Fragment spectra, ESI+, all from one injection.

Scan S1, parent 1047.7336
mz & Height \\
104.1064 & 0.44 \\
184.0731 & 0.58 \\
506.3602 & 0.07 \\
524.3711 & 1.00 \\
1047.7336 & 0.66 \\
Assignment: Ion formula C52H109N2O14P2+; adduct and structure open. Likely class: Glycerophospholipids. (p = 0.93). RT = 13.0 min.
Peaks: 1047.7336 precursor | 184.0731 C5H15NO4P+ | 104.1064 C5H14NO+

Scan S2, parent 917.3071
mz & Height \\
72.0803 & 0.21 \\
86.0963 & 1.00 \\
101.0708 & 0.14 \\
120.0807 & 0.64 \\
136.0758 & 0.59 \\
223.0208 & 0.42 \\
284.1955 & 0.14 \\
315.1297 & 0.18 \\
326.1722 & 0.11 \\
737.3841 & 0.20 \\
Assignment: By mass alone: 136.0758 C8H10NO+, 120.0807 C8H10N+, 101.0708 C4H9N2O+, 86.0963 C5H12N+, 72.0803 C4H10N+. Formula: undetermined. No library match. RT = 9.8 min

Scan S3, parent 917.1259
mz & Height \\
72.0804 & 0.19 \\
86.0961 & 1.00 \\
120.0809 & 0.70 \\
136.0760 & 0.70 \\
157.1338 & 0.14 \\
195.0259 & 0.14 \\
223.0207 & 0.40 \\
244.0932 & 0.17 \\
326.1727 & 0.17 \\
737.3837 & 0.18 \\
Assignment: By mass alone: 157.1338 C8H17N2O+, 136.0760 C8H10NO+, 120.0809 C8H10N+, 86.0961 C5H12N+, 72.0804 C4H10N+. Formula: undetermined. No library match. RT = 9.8 min

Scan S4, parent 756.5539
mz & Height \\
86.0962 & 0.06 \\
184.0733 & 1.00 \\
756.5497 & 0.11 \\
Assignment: Ion C42H79NO8P+, likely [M+H]+ of C42H78NO8P; structure open. Likely class: Glycerophospholipids. (p = 0.95). RT = 19.0 min.
Peaks: 756.5497 precursor | 184.0733 C5H15NO4P+ | 86.0962 C5H12N+

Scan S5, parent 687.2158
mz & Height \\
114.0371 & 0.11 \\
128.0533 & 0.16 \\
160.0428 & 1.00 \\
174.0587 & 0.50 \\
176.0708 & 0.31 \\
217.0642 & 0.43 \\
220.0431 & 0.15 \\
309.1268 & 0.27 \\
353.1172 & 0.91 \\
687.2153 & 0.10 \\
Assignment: [M+H]+ of C32H38N4O9S2; a weak lead is CC1(C)SC(C(NC(=O)Cc2ccccc2)C(=O)N2C(C(NC(=O)Cc3ccccc3)C(=O)O)SC(C)(C)C2C(=O)O)NC1C(=O)O or something close to it. (p = 0.52). RT = 7.8 min.
Peaks: 687.2153 precursor | 176.0708 C10H10NO2+ | 174.0587 C7H12NO2S+ | 160.0428 C6H10NO2S+ | 128.0533 C6H10NS+ | 114.0371 C5H8NS+
Possible structures for C32H38N4O9S2 [M+H]+ (probability): CC1(C)SC(C(NC(=O)Cc2ccccc2)C(=O)N2C(C(NC(=O)Cc3ccccc3)C(=O)O)SC(C)(C)C2C(=O)O)NC1C(=O)O: 0.52 | something else: 0.48

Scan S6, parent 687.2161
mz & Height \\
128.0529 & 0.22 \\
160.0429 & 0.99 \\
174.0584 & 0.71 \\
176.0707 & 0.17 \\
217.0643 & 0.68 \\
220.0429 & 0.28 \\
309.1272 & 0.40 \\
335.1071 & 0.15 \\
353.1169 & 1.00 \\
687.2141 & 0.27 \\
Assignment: [M+H]+ of C32H38N4O9S2; a weak lead is CC1(C)SC(C(NC(=O)Cc2ccccc2)C(=O)N2C(C(NC(=O)Cc3ccccc3)C(=O)O)SC(C)(C)C2C(=O)O)NC1C(=O)O or something close to it. (p = 0.51). RT = 8.3 min.
Peaks: 687.2141 precursor | 220.0429 C11H10NO2S+ | 176.0707 C10H10NO2+ | 174.0584 C7H12NO2S+ | 160.0429 C6H10NO2S+ | 128.0529 C6H10NS+
Possible structures for C32H38N4O9S2 [M+H]+ (probability): CC1(C)SC(C(NC(=O)Cc2ccccc2)C(=O)N2C(C(NC(=O)Cc3ccccc3)C(=O)O)SC(C)(C)C2C(=O)O)NC1C(=O)O: 0.51 | something else: 0.49

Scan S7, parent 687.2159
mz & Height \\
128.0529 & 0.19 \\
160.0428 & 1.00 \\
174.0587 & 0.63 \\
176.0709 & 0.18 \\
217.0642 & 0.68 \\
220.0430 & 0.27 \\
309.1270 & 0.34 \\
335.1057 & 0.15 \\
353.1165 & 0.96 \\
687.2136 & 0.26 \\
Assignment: [M+H]+ of C32H38N4O9S2; a weak lead is CC1(C)SC(C(NC(=O)Cc2ccccc2)C(=O)N2C(C(NC(=O)Cc3ccccc3)C(=O)O)SC(C)(C)C2C(=O)O)NC1C(=O)O or something close to it. (p = 0.51). RT = 8.0 min.
Peaks: 687.2136 precursor | 176.0709 C10H10NO2+ | 174.0587 C7H12NO2S+ | 160.0428 C6H10NO2S+ | 128.0529 C6H10NS+
Possible structures for C32H38N4O9S2 [M+H]+ (probability): CC1(C)SC(C(NC(=O)Cc2ccccc2)C(=O)N2C(C(NC(=O)Cc3ccccc3)C(=O)O)SC(C)(C)C2C(=O)O)NC1C(=O)O: 0.51 | something else: 0.49

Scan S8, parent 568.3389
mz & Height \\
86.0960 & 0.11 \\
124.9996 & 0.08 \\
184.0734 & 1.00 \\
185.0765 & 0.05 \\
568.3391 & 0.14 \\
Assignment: Probably LPC 22:6, C30H50NO7P, as [M+H]+. (p = 0.84). RT = 11.2 min.
Peaks: 568.3391 precursor | 184.0734 C5H15NO4P+ | 124.9996 C2H6O4P+ | 86.0960 C5H12N+

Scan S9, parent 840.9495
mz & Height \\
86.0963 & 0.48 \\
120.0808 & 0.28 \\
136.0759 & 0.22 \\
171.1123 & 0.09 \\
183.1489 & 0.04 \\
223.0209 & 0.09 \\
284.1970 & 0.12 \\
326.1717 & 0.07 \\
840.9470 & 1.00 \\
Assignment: By mass alone: 171.1123 C8H15N2O2+, 136.0759 C8H10NO+, 120.0808 C8H10N+, 86.0963 C5H12N+. Formula: undetermined. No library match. RT = 10.0 min

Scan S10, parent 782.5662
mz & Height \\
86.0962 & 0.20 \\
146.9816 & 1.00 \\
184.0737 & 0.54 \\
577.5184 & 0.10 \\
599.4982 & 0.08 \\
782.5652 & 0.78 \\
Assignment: Ion C42H82NNaO8P+, likely [M+Na]+ of C42H82NO8P; structure open. Likely class: Glycerophospholipids. (p = 0.72). RT = 18.6 min.
Peaks: 782.5652 precursor | 599.4982 C37H68NaO4+ loss of C5H14NO4P | 577.5184 C37H69O4+ | 146.9816 C2H5NaO4P+ | 86.0962 C5H12N+

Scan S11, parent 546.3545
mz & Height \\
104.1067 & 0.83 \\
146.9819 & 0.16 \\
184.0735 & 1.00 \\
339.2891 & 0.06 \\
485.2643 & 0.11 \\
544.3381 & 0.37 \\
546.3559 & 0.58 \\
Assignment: A weak lead: LPC 20:3, C28H52NO7P, [M+H]+. (p = 0.70). RT = 12.0 min.
Peaks: 546.3559 precursor | 339.2891 C21H39O3+ | 184.0735 C5H15NO4P+ | 104.1067 C5H14NO+

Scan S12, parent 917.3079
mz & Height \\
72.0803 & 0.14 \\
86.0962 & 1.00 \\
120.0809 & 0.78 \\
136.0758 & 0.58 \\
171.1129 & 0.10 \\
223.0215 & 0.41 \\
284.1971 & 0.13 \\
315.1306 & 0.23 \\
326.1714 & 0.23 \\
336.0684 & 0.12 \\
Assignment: By mass alone: 136.0758 C8H10NO+, 120.0809 C8H10N+, 86.0962 C5H12N+, 72.0803 C4H10N+. Formula: undetermined. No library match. RT = 9.7 min

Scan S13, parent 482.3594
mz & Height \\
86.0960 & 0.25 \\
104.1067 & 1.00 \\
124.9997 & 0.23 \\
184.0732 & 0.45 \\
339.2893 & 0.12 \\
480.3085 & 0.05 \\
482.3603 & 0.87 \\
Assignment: Probably LPC O-16:0, C24H52NO6P, as [M+H]+. (p = 0.73). RT = 12.0 min.
Peaks: 482.3603 precursor | 339.2893 C21H39O3+ loss of C3H14NO3P | 184.0732 C5H15NO4P+ | 124.9997 C2H6O4P+ | 104.1067 C5H14NO+ | 86.0960 C5H12N+

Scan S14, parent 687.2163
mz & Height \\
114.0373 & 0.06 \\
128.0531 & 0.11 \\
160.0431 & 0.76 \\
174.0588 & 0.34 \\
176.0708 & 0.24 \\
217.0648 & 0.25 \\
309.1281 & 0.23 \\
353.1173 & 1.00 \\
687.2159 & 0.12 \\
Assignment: [M+H]+ of C32H38N4O9S2; a weak lead is CC1(C)SC(C(NC(=O)Cc2ccccc2)C(=O)N2C(C(NC(=O)Cc3ccccc3)C(=O)O)SC(C)(C)C2C(=O)O)NC1C(=O)O or something close to it. (p = 0.52). RT = 7.7 min.
Peaks: 687.2159 precursor | 217.0648 C16H9O+ | 176.0708 C10H10NO2+ | 174.0588 C7H12NO2S+ | 160.0431 C6H10NO2S+ | 128.0531 C6H10NS+ | 114.0373 C5H8NS+
Possible structures for C32H38N4O9S2 [M+H]+ (probability): CC1(C)SC(C(NC(=O)Cc2ccccc2)C(=O)N2C(C(NC(=O)Cc3ccccc3)C(=O)O)SC(C)(C)C2C(=O)O)NC1C(=O)O: 0.52 | something else: 0.48

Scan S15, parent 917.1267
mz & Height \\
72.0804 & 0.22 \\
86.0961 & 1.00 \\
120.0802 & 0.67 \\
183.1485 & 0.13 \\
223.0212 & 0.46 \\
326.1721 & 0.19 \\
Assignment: By mass alone: 120.0802 C8H10N+, 86.0961 C5H12N+, 72.0804 C4H10N+. Formula: undetermined. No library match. RT = 10.1 min

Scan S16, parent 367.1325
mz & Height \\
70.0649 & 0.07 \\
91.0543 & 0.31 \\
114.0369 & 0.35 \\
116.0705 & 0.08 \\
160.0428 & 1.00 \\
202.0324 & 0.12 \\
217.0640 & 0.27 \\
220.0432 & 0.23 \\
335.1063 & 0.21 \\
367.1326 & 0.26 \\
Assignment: Tentatively COC(=O)C(NC(=O)Cc1ccccc1)C1NC(C(=O)O)C(C)(C)S1 (C17H22N2O5S, [M+H]+). Likely class: Carboxylic acids and derivatives. (p = 0.70). RT = 7.2 min.
Peaks: 367.1326 precursor | 335.1063 C16H19N2O4S+ loss of CH4O | 202.0324 C11H8NOS+ loss of C6H15NO4 | 160.0428 C6H10NO2S+ | 116.0705 C5H10NO2+ | 114.0369 C5H8NS+ | 91.0543 C7H7+ | 70.0649 C4H8N+
Possible structures for C17H22N2O5S [M+H]+ (probability): COC(=O)C(NC(=O)Cc1ccccc1)C1NC(C(=O)O)C(C)(C)S1: 0.70 | something else: 0.30

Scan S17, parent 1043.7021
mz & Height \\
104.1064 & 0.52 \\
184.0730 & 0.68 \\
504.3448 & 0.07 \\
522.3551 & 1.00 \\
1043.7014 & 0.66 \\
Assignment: Ion formula C52H105N2O14P2+; adduct and structure open. Likely class: Glycerophospholipids. (p = 0.99). RT = 12.1 min.
Peaks: 1043.7014 precursor | 184.0730 C5H15NO4P+ | 104.1064 C5H14NO+

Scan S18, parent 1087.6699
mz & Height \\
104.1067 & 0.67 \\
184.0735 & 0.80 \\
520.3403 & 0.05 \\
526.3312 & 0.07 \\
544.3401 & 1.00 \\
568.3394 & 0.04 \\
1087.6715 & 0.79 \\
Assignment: Ion formula C56H101N2O14P2+; adduct and structure open. Likely class: Glycerophospholipids. (p = 0.95). RT = 11.4 min.
Peaks: 1087.6715 precursor | 184.0735 C5H15NO4P+ | 104.1067 C5H14NO+

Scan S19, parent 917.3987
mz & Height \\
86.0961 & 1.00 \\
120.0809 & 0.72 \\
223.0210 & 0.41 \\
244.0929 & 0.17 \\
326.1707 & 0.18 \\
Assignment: By mass alone: 120.0809 C8H10N+, 86.0961 C5H12N+. Formula: undetermined. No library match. RT = 10.0 min

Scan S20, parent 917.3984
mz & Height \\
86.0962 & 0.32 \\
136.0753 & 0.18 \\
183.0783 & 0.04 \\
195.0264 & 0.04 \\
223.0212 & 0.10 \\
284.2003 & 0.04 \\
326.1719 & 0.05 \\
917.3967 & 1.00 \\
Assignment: By mass alone: 136.0753 C8H10NO+, 86.0962 C5H12N+. Formula: undetermined. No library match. RT = 10.1 min

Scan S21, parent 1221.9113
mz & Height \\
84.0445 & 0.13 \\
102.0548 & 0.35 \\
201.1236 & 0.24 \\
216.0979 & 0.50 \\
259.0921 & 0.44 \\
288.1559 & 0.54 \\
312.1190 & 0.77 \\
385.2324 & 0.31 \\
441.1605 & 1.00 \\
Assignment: By mass alone: 102.0548 C4H8NO2+, 84.0445 C4H6NO+. Formula: undetermined. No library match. RT = 11.0 min

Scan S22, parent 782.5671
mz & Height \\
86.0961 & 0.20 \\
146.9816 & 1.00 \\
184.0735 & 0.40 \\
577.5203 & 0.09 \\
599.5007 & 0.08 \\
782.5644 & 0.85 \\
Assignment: Probably PC 34:1, C42H82NO8P, as [M+Na]+. (p = 0.90). RT = 18.9 min.
Peaks: 782.5644 precursor | 146.9816 C2H5NaO4P+ | 86.0961 C5H12N+

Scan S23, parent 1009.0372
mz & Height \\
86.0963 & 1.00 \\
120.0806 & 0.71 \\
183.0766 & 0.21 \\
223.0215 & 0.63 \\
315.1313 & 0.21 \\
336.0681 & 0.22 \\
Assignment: By mass alone: 120.0806 C8H10N+, 86.0963 C5H12N+. Formula: undetermined. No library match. RT = 9.9 min

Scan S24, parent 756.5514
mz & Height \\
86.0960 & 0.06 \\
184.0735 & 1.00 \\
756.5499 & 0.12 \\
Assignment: Ion C42H79NO8P+, likely [M+H]+ of C42H78NO8P; structure open. Likely class: Glycerophospholipids. (p = 0.89). RT = 18.5 min.
Peaks: 756.5499 precursor | 184.0735 C5H15NO4P+ | 86.0960 C5H12N+

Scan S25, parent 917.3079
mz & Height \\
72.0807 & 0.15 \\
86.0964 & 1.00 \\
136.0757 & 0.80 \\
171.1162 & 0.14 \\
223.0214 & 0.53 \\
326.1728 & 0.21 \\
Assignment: By mass alone: 171.1162 C13H15+, 136.0757 C8H10NO+, 86.0964 C5H12N+, 72.0807 C4H10N+. Formula: undetermined. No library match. RT = 10.1 min

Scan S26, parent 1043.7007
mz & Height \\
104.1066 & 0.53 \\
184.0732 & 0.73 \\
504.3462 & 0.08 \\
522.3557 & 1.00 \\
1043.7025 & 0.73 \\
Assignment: Ion formula C52H105N2O14P2+; adduct and structure open. Likely class: Glycerophospholipids. (p = 0.99). RT = 12.0 min.
Peaks: 1043.7025 precursor | 504.3462 C33H46NO3+ | 184.0732 C5H15NO4P+ | 104.1066 C5H14NO+

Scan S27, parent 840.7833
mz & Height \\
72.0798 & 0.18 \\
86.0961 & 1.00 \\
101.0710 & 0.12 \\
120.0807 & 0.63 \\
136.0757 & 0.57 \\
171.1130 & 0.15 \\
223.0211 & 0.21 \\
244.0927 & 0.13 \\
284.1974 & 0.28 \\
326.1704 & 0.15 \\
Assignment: By mass alone: 136.0757 C8H10NO+, 120.0807 C8H10N+, 101.0710 C4H9N2O+, 86.0961 C5H12N+, 72.0798 C4H10N+. Formula: undetermined. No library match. RT = 9.8 min

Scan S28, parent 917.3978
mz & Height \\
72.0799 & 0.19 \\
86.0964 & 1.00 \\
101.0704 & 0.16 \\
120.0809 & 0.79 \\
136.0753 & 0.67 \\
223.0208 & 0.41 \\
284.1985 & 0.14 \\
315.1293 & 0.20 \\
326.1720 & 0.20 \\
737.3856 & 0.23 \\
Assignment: By mass alone: 136.0753 C8H10NO+, 120.0809 C8H10N+, 101.0704 C4H9N2O+, 86.0964 C5H12N+, 72.0799 C4H10N+. Formula: undetermined. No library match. RT = 9.7 min

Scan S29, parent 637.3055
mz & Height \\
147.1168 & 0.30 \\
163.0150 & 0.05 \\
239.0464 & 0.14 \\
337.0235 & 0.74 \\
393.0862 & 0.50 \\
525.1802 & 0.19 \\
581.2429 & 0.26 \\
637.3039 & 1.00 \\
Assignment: Tentatively CC(C)(C)c1ccc(OP2(=O)OCC3(CO2)COP(=O)(Oc2ccc(C(C)(C)C)cc2C(C)(C)C)OC3)c(C(C)(C)C)c1 (C33H50O8P2, [M+H]+). (p = 0.63). RT = 15.7 min.
Peaks: 637.3039 precursor | 581.2429 C29H43O8P2+ loss of C4H8 | 525.1802 C25H35O8P2+ loss of C8H16 | 393.0862 C15H23O8P2+ | 337.0235 C11H15O8P2+ | 239.0464 C11H12O4P+ | 163.0150 C5H8O4P+ | 147.1168 C11H15+
Possible structures for C33H50O8P2 [M+H]+ (probability): CC(C)(C)c1ccc(OP2(=O)OCC3(CO2)COP(=O)(Oc2ccc(C(C)(C)C)cc2C(C)(C)C)OC3)c(C(C)(C)C)c1: 0.63 | something else: 0.37

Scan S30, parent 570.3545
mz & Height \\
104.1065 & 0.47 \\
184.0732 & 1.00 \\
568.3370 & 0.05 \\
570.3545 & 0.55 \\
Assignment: Probably LPC 22:5, C30H52NO7P, as [M+H]+. (p = 0.82). RT = 11.9 min.
Peaks: 570.3545 precursor | 184.0732 C5H15NO4P+ | 104.1065 C5H14NO+

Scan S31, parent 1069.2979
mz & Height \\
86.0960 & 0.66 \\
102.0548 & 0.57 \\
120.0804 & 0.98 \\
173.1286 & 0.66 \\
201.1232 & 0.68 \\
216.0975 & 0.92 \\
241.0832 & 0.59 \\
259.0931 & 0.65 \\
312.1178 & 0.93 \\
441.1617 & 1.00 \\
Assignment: By mass alone: 120.0804 C8H10N+, 102.0548 C4H8NO2+, 86.0960 C5H12N+. Formula: undetermined. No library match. RT = 10.6 min

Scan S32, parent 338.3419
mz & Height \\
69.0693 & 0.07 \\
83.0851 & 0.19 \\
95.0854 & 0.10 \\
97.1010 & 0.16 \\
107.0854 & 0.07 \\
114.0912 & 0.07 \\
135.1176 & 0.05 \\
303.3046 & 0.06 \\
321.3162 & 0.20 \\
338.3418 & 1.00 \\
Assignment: A weak lead: FA 22:1 amide, C22H43NO, [M+H]+. (p = 0.54). RT = 17.9 min.
Peaks: 338.3418 precursor | 303.3046 C22H39+ loss of H2O + NH3 | 114.0912 C6H12NO+ | 107.0854 C8H11+ | 97.1010 C7H13+ | 95.0854 C7H11+ | 83.0851 C6H11+ | 69.0693 C5H9+

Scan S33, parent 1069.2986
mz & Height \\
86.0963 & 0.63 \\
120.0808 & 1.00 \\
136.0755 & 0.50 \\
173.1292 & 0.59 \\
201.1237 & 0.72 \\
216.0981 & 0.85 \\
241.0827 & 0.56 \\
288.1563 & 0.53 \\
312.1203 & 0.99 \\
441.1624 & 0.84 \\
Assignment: By mass alone: 136.0755 C8H10NO+, 120.0808 C8H10N+, 86.0963 C5H12N+. Formula: undetermined. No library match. RT = 10.6 min

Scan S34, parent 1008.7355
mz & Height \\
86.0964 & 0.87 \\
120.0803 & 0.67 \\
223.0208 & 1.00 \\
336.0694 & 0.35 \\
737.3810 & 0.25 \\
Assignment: By mass alone: 120.0803 C8H10N+, 86.0964 C5H12N+. Formula: undetermined. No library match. RT = 9.8 min

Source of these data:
Species: Mus musculus
Mass spectrometer: impact II
Preparation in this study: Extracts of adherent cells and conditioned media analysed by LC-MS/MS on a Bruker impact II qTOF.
Strain: LA-4
Treatment: exposed to B. thailandensis
Time: 3 h post exposure
Material: cells
Project: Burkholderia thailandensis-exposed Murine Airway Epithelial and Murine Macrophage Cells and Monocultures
